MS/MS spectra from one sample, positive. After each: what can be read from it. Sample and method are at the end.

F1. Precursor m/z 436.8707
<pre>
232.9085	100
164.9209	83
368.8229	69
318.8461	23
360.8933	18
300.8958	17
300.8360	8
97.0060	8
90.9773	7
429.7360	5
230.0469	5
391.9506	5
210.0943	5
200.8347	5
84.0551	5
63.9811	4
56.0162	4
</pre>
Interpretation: Likely inorganic or metal-containing ion. (p = 0.80) The spectrum may be mixed. RT = 33.4 min Energy setting: 27.5.

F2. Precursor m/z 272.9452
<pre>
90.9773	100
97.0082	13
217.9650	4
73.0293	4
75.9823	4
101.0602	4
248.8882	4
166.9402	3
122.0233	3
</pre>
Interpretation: Likely inorganic or metal-containing ion. (p = 0.80) The spectrum may be mixed. RT = 33.4 min Energy setting: 27.5.

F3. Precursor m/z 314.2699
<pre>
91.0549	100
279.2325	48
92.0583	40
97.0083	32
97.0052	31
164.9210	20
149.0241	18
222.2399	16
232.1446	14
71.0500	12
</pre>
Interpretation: Tentatively the lipid FA 18:2;O (C18H32O3, [M+NH4]+). The spectrum may be mixed. RT = 33.4 min Energy setting: 27.5.

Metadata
Source: Homo sapiens
Acquired on: Thermo Q Exactive Orbitrap
Preparation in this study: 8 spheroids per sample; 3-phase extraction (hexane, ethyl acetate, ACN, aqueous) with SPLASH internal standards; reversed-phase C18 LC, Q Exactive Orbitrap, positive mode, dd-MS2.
Run details: method: ACN phase; reversed phase C18; positive mode; time: day 19; material: Adipocyte spheroids; treatment: adipogenic differentiation cocktail; strain: TERT-hWA; extract: ACN phase
Data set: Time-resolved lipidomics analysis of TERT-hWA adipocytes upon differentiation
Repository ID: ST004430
